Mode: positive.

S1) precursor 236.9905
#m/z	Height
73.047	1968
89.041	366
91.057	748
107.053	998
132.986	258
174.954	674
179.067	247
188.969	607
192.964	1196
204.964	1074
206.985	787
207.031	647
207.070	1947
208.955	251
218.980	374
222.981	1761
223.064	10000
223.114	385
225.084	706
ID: Reads as siloxane background ion. The spectrum may be mixed. Retention 6.7 min. Collision energy 32.

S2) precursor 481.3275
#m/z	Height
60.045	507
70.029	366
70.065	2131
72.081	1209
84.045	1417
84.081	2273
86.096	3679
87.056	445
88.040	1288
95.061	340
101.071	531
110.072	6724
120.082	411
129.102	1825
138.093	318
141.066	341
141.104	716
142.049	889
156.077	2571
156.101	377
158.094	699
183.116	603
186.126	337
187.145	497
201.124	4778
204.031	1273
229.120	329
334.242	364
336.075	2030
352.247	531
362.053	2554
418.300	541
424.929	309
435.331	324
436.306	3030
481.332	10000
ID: Precursor loses CH3NO to 436.306. By mass alone: 156.077 C6H10N3O2+, 141.066 C6H9N2O2+, 129.102 C6H13N2O+, 110.072 C5H8N3+, 101.071 C4H9N2O+, 95.061 C5H7N2+, 88.040 C3H6NO2+, 87.056 C3H7N2O+, 86.096 C5H12N+, 84.081 C5H10N+, 84.045 C4H6NO+, 72.081 C4H10N+, 70.065 C4H8N+, 70.029 C3H4NO+, 60.045 C2H6NO+. Formula: undetermined. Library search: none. The spectrum may be mixed. Retention 6.8 min. Collision energy 32.

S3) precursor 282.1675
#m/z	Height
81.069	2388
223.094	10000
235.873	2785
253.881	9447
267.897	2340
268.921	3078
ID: Tentative composition C13H25NNaO4+. This scan alone may not settle the call. Retention 6.8 min. Collision energy 32.

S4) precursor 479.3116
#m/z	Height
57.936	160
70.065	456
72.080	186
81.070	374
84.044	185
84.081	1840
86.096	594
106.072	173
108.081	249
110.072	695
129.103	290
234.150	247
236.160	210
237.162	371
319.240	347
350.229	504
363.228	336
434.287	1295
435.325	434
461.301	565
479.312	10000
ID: The ion is C26H43N2O6+. This scan alone may not settle the call. Retention 6.8 min. Collision energy 32.
Assigned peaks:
  70.065 = C4H8N+
  72.080 = C4H10N+
  81.070 = C6H9+
  84.044 = C4H6NO+
  84.081 = C5H10N+
  86.096 = C5H12N+
  108.081 = C7H10N+
  129.103 = C6H13N2O+
  234.150 = C14H20NO2+
  363.228 = C20H31N2O4+
  461.301 = C26H41N2O5+ loss of H2O
  479.312 = C26H43N2O6+ precursor

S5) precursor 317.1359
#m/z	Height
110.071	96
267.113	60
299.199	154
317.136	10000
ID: The ion is C16H22NaO5+. Another ion of the same compound would help confirm this. Retention 6.8 min. Collision energy 32.

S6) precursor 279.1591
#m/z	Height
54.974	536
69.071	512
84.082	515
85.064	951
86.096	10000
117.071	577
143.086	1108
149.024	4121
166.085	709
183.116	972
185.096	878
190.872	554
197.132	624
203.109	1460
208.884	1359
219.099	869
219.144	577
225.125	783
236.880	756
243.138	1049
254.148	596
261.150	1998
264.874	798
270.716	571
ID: Precursor loses 2 H2O to 243.138. By mass alone: 143.086 C11H11+, 86.096 C5H12N+, 69.071 C5H9+. Formula: undetermined. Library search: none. Retention 6.8 min. Collision energy 32.

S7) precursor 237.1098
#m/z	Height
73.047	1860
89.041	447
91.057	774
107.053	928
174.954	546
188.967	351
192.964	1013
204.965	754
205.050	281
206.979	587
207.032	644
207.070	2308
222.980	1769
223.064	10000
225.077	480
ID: Reads as siloxane background ion. The spectrum may be mixed. Retention 6.8 min. Collision energy 32.

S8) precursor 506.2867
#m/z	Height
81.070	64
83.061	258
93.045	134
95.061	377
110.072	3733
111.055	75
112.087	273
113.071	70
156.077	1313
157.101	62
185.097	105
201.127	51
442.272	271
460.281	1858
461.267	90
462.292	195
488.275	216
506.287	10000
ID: Likely formula C26H39N3O7 ([M+H]+, ion C26H40N3O7+). Retention 6.8 min. Collision energy 32.
Assigned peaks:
  83.061 = C4H7N2+
  95.061 = C5H7N2+
  110.072 = C5H8N3+
  112.087 = C5H10N3+
  156.077 = C6H10N3O2+
  442.272 = C25H36N3O4+ loss of CH2O2 + H2O
  460.281 = C25H38N3O5+ loss of CH2O2
  488.275 = C26H38N3O6+ loss of H2O
  506.287 = C26H40N3O7+ precursor

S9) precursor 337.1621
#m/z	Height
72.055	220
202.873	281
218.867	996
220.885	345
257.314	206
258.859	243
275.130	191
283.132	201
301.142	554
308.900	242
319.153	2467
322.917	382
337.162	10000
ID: Likely formula C16H26O6 ([M+Na]+, ion C16H26NaO6+). Retention 6.8 min. Collision energy 32.
Assigned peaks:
  319.153 = C16H24NaO5+ loss of H2O
  337.162 = C16H26NaO6+ precursor

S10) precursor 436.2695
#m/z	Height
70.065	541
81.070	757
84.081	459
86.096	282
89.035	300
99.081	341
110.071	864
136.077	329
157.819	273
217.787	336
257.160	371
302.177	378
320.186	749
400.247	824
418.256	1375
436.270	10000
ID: Tentative composition C24H38NO6+. Retention 6.8 min. Collision energy 32.

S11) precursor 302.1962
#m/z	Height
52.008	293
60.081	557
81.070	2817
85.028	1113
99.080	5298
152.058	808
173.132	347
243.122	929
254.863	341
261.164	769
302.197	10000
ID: Likely formula C15H27NO5 ([M+H]+, ion C15H28NO5+). Retention 6.8 min. Collision energy 32.
Assigned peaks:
  60.081 = C3H10N+
  81.070 = C6H9+
  85.028 = C4H5O2+
  99.080 = C6H11O+
  173.132 = C13H17+
  243.122 = C12H19O5+ loss of C3H9N
  302.197 = C15H28NO5+ precursor

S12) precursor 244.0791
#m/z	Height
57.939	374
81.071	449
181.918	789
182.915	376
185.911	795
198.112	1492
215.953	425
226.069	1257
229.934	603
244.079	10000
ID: Tentative composition C8H15NNaO6+. This scan alone may not settle the call. Retention 6.8 min. Collision energy 32.

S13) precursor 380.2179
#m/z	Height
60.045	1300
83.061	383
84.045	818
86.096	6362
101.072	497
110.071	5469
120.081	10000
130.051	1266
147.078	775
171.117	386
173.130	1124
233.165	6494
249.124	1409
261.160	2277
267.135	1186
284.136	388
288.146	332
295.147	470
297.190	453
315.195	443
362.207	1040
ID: Likely formula C19H29N3O5 ([M+H]+, ion C19H30N3O5+). The spectrum may be mixed. Retention 6.8 min. Collision energy 32.
Assigned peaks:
  60.045 = C2H6NO+
  84.045 = C4H6NO+
  86.096 = C5H12N+
  101.072 = C4H9N2O+
  110.071 = C5H8N3+
  120.081 = C8H10N+
  130.051 = C5H8NO3+
  233.165 = C14H21N2O+
  249.124 = C13H17N2O3+
  261.160 = C15H21N2O2+
  267.135 = C13H19N2O4+
  362.207 = C19H28N3O4+ loss of H2O
Chance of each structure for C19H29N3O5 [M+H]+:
  Leu-Phe-Thr, CC(C)CC(N)C(=O)NC(Cc1ccccc1)C(=O)NC(C(=O)O)C(C)O: 23%
  none of these: 77%

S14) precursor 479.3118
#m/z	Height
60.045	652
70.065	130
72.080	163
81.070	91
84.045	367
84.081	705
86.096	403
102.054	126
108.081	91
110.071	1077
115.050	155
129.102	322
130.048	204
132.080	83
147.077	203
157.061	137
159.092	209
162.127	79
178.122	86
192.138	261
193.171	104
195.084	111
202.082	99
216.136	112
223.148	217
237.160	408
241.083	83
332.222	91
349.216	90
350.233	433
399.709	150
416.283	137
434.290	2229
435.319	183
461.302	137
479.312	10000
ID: The ion is C26H43N2O6+. This scan alone may not settle the call. The spectrum may be mixed. Retention 6.8 min. Collision energy 32.
Assigned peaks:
  60.045 = C2H6NO+
  70.065 = C4H8N+
  72.080 = C4H10N+
  81.070 = C6H9+
  84.045 = C4H6NO+
  84.081 = C5H10N+
  86.096 = C5H12N+
  102.054 = C4H8NO2+
  108.081 = C7H10N+
  115.050 = C4H7N2O2+
  129.102 = C6H13N2O+
  147.077 = C5H11N2O3+
  157.061 = C6H9N2O3+
  159.092 = C10H11N2+
  192.138 = C12H18NO+
  193.171 = C12H21N2+
  223.148 = C17H19+
  237.160 = C13H21N2O2+
  332.222 = C20H30NO3+
  349.216 = C24H29O2+
  350.233 = C20H32NO4+
  434.290 = C25H40NO5+ loss of CH3NO
  461.302 = C26H41N2O5+ loss of H2O
  479.312 = C26H43N2O6+ precursor

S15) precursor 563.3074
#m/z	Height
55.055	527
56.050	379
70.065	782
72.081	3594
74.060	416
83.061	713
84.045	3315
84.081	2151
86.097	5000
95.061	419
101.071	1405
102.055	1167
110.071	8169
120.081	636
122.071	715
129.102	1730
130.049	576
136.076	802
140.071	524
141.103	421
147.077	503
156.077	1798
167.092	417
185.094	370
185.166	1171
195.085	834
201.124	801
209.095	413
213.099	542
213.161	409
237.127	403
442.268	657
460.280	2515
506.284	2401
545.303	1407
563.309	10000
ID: By mass alone: 167.092 C6H15O5+, 156.077 C6H10N3O2+, 147.077 C5H11N2O3+, 140.071 C7H10NO2+, 136.076 C8H10NO+, 130.049 C5H8NO3+, 129.102 C6H13N2O+, 122.071 C6H8N3+, 120.081 C8H10N+, 110.071 C5H8N3+, 102.055 C4H8NO2+, 101.071 C4H9N2O+, 86.097 C5H12N+, 84.081 C5H10N+, 84.045 C4H6NO+, 83.061 C4H7N2+, 74.060 C3H8NO+, 72.081 C4H10N+, 70.065 C4H8N+, 55.055 C4H7+. Tentative formulas, best first: C28H43N4O8+, score 0.32. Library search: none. The spectrum may be mixed. Retention 6.8 min. Collision energy 32.

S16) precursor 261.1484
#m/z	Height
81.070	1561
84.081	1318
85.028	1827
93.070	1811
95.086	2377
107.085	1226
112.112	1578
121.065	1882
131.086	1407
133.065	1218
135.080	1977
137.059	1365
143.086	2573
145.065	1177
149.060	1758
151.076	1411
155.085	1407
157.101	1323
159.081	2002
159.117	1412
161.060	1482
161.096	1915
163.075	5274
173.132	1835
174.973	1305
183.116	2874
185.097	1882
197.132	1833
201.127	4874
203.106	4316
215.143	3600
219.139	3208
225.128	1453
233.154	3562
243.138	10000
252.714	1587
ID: Precursor loses H2O to 243.138, CO to 233.154, CH2O2 to 215.143, C2H4O2 to 201.127. By mass alone: 173.132 C13H17+, 159.117 C12H15+, 157.101 C12H13+, 155.085 C12H11+, 151.076 C9H11O2+, 143.086 C11H11+, 131.086 C10H11+, 121.065 C8H9O+, 112.112 C7H14N+, 107.085 C8H11+, 95.086 C7H11+, 93.070 C7H9+, 85.028 C4H5O2+, 84.081 C5H10N+, 81.070 C6H9+. Formula: undetermined. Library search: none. The spectrum may be mixed. Retention 6.9 min. Collision energy 32.

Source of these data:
Organism or sample type: Homo sapiens
Acquired on: Thermo Q Exactive HF-X Orbitrap
Material: seminal plasma
Clinical group: normal semen quality
Birth outcome: Not-live birth
This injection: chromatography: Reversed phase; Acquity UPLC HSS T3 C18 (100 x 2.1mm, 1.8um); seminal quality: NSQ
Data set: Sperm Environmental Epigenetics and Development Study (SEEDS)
